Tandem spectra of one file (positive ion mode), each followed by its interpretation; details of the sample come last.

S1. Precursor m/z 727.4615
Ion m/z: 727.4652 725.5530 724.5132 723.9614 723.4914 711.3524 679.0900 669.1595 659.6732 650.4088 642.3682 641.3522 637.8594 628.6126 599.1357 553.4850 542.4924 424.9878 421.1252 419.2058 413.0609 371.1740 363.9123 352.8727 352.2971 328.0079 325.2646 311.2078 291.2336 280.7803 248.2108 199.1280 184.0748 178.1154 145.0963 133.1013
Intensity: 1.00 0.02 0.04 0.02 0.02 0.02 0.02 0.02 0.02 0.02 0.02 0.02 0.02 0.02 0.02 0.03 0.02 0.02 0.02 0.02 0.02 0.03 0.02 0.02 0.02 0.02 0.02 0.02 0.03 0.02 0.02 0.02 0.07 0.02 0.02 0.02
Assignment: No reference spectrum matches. No formula scored well. It comes off at 9.2 min.

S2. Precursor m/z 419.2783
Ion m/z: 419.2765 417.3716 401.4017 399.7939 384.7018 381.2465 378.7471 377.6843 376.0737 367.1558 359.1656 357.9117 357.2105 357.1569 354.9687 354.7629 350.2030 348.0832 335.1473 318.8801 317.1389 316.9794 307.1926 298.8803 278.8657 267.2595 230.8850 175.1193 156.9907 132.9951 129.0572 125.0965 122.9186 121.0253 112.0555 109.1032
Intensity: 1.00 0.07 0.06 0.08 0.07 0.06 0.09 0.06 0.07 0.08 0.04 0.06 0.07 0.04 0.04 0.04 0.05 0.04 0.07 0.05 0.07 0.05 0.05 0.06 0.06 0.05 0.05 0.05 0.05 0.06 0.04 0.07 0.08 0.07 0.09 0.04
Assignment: Ion formula probably C25H39O5+. It comes off at 9.3 min.

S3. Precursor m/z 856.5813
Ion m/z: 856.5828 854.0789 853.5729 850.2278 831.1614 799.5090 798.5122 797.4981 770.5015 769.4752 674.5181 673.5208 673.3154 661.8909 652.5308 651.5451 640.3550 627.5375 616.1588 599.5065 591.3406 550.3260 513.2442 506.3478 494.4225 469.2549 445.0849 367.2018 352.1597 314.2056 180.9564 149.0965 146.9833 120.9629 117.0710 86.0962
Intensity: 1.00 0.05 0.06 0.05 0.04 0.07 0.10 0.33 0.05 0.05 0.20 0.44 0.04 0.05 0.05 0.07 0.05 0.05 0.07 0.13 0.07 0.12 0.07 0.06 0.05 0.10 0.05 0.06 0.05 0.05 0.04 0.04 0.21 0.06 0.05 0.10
assignment: [precursor] - - - - [C44H75NNaO8P+•] [C45H76NaO8P+•] - [C43H74NNaO7P+] [C43H71NaO8P+] - [C45H69O4+] - - [C42H70NO4+] - - - - - - - - - - - - - - - - [C10H13O+] [C4H4O4P+] - - [C5H12N+]
Assignment: Probably PC 40:6, C48H84NO8P, as [M+Na]+. (p = 0.75). It comes off at 9.4 min.

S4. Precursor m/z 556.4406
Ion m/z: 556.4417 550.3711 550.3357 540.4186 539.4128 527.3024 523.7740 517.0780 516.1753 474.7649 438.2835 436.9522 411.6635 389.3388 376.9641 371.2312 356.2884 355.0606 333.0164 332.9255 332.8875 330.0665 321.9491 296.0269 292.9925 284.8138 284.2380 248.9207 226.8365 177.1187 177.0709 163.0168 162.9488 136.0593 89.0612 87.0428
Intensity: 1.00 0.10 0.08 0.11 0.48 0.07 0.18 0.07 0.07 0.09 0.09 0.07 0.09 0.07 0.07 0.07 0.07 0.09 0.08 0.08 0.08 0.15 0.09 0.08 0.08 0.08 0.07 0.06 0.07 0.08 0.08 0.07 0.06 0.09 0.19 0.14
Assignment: Ion formula probably C28H62NO9+. It comes off at 9.5 min.

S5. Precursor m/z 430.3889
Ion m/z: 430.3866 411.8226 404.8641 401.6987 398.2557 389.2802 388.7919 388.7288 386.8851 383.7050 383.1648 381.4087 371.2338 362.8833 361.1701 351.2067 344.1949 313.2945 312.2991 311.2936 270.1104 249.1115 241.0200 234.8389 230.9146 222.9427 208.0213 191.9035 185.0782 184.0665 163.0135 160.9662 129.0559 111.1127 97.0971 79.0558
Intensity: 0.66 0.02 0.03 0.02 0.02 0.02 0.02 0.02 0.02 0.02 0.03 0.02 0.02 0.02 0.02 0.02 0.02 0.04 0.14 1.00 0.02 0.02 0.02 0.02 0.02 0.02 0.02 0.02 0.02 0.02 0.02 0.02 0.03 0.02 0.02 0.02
assignment: [precursor] - - - - - - - - - - - - - - - - - - [C20H39O2+] - - - - - - - - - - - - - - - -
Assignment: Tentatively bis(2-hydroxyethyl)-methyl-(2-octadecanoyloxyethyl)azanium, CCCCCCCCCCCCCCCCCC(=O)OCC[N+](C)(CCO)CCO or a related isomer (C25H52NO4, [M]+). (p = 0.58). It comes off at 9.6 min.
Candidates, with the chance of each: 58% bis(2-hydroxyethyl)-methyl-(2-octadecanoyloxyethyl)azanium, CCCCCCCCCCCCCCCCCC(=O)OCC[N+](C)(CCO)CCO as [M]+; 4% 2-(2-prop-2-enoxyethoxy)ethyl octadecanoate, C=CCOCCOCCOC(=O)CCCCCCCCCCCCCCCCC as [M+NH4]+; 3% 2-[2-[2-(methylamino)ethoxy]ethoxy]ethyl octadecanoate, CCCCCCCCCCCCCCCCCC(=O)OCCOCCOCCNC as [M+H]+; 35% something else

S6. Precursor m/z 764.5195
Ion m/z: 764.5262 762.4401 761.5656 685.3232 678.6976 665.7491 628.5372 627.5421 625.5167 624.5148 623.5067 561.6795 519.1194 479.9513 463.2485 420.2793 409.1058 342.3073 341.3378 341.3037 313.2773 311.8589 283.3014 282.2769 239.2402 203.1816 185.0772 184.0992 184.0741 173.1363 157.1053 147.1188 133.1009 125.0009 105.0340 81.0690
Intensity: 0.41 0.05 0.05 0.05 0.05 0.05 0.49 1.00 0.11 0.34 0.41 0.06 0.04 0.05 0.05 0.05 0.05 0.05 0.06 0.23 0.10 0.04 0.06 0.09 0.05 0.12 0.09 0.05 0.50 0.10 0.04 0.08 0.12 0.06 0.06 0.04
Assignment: Ion formula probably C43H75NO8P+. A better scan would help confirm this. It comes off at 9.9 min.

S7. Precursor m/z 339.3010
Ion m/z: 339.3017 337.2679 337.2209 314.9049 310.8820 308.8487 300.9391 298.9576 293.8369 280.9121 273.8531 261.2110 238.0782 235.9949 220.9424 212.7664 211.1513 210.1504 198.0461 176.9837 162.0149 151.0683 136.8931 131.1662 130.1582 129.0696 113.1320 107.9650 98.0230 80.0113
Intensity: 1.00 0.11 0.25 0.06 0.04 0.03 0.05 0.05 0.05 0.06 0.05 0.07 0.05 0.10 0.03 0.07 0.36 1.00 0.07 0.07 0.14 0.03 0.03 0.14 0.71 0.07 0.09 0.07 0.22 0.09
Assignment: Likely formula C20H38N2O2 ([M+H]+, ion C20H39N2O2+). It comes off at 10.1 min.

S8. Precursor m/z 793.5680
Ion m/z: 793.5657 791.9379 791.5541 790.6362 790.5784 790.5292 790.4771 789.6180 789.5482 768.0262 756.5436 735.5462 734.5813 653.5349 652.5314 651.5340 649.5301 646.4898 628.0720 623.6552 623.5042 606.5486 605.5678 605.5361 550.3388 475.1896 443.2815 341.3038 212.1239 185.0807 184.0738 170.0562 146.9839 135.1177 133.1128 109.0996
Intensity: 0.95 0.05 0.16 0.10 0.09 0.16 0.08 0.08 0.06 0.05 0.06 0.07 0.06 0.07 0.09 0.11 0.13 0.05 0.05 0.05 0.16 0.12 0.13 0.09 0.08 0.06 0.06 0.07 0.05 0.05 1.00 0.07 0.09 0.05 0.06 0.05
assignment: [precursor] - - - - - - - - - - [C40H80O9P+] - - - - - - - - - - [C35H78N2O3P+] - - - - [C21H41O3+] - [C9H13O4+] - [C4H13NO4P+] [C4H4O4P+] - - [C8H13+]
Assignment: Tentatively the lipid PS 35:1 (C41H78NO10P, [M+NH4]+). (p = 0.58). It comes off at 11.2 min.

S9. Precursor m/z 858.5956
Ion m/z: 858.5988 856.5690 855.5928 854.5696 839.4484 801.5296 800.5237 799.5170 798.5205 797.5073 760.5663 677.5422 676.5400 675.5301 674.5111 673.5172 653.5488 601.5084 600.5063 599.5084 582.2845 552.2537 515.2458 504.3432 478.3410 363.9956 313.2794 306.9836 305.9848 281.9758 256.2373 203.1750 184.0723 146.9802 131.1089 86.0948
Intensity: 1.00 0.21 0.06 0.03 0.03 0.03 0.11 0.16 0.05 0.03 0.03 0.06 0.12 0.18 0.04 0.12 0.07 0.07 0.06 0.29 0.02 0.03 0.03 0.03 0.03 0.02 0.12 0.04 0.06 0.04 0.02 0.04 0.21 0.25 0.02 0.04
assignment: [precursor] - - - - - [C45H78NaO8P+•] [C45H77NaO8P+] - - - - - - - - - - - [C34H73NaO4P+] - - - - - - - - - [C8H6NNaO7P+] - - - [C2H5NaO4P+] - -
Assignment: Likely formula C48H86NO8P ([M+Na]+, ion C48H86NNaO8P+). (p = 0.75). It comes off at 12.1 min.

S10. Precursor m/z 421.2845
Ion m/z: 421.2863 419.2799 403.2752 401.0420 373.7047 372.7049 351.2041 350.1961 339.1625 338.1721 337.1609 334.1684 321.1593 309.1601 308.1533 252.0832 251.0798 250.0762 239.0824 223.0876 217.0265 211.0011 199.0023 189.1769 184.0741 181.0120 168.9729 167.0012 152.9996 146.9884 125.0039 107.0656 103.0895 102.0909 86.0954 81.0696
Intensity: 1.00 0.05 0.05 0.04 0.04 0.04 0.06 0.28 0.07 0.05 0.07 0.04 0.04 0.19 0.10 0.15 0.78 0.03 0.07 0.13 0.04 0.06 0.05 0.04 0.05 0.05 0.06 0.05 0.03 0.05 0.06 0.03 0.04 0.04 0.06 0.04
assignment: - - [C27H35N2O+] - - - [C22H27N2O2+] [C22H26N2O2+•] - - - - [C20H21N2O2+] [C19H21N2O2+] - - [C15H11N2O2+] - [C14H11N2O2+] - - - - - [C12H10NO+] - - - - - - - - [C5H12NO+] [C5H12N+] [C6H9+]
Assignment: Likely formula C27H36N2O2 ([M+H]+, ion C27H37N2O2+). (p = 0.84). It comes off at 12.5 min.
Candidates for C27H36N2O2 [M+H]+, with the chance of each: 38% 1-(2-ethylhexylamino)-4-(pentylamino)anthracene-9,10-dione, CCCCCNc1ccc(NCC(CC)CCCC)c2c1C(=O)c1ccccc1C2=O; 14% CCCCC(CC)CNc1ccc(NCCC(C)C)c2c1C(=O)c1ccccc1C2=O; 48% something else

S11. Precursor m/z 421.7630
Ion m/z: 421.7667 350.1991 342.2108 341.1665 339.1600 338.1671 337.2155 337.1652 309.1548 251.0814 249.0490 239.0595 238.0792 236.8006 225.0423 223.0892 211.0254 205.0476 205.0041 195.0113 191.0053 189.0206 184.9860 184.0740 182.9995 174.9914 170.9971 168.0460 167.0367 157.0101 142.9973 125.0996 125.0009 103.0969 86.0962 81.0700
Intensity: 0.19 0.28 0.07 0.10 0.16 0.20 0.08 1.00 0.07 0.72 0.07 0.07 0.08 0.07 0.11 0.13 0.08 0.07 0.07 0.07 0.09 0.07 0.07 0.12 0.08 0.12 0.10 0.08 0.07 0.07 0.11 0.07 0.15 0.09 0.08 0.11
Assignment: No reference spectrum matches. No formula scored well. It comes off at 12.7 min.

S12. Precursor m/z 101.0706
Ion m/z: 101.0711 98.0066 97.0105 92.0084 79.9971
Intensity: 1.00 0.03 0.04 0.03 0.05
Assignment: Ion formula probably C4H9N2O+. It comes off at 13.2 min.

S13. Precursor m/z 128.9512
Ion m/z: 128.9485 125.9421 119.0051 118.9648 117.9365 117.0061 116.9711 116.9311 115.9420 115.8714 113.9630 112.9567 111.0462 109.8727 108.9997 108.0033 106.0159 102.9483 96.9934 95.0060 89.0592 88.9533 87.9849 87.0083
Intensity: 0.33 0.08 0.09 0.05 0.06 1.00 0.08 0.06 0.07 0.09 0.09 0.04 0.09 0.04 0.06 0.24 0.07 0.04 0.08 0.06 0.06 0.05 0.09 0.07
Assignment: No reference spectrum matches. No formula scored well. It comes off at 13.7 min.

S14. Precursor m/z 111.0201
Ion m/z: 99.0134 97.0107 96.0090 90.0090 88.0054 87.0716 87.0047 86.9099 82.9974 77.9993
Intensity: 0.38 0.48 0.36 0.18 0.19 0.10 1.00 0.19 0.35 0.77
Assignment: Ion formula probably C2H8O3P+. A better scan would help confirm this. Some main peaks are unassigned, so the spectrum may be mixed. It comes off at 14.5 min.

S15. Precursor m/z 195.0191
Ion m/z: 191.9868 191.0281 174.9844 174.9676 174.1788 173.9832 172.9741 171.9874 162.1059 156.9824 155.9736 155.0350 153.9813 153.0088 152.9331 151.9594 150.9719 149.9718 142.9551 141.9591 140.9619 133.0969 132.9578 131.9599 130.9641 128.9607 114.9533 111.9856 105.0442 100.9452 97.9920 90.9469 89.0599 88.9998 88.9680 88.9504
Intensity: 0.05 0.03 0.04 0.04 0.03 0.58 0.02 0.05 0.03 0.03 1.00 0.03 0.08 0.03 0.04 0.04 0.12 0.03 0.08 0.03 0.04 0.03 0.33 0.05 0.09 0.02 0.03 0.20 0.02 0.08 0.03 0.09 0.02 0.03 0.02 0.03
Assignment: Likely inorganic or metal-containing ion. (p = 0.80). It comes off at 15.0 min.

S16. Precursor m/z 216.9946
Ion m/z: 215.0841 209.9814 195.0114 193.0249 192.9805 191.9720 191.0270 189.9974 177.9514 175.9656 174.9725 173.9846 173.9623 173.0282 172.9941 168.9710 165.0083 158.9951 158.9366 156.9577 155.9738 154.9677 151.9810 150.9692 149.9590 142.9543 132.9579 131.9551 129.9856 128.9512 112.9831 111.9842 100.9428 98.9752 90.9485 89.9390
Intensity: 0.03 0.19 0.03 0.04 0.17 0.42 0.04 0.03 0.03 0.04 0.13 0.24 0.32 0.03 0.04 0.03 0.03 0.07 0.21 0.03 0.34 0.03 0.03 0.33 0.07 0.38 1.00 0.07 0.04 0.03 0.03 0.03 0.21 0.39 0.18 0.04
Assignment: Likely inorganic or metal-containing ion. (p = 0.80). It comes off at 15.0 min.

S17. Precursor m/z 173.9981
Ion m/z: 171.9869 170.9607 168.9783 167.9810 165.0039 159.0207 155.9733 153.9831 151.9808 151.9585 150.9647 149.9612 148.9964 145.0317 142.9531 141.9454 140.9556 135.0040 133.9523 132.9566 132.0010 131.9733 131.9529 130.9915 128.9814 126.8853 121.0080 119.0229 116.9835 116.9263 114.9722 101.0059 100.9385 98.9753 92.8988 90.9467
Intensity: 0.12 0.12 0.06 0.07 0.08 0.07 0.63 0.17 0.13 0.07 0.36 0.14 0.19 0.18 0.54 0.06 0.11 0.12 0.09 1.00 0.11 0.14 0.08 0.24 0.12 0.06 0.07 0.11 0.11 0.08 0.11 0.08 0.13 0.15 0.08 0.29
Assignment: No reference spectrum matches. No formula scored well. Mass differences fit HNCO to 130.9915. It comes off at 15.0 min.

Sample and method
Source: Mus musculus
Acquired on: maXis
Health: autism spectrum disorder model
Title: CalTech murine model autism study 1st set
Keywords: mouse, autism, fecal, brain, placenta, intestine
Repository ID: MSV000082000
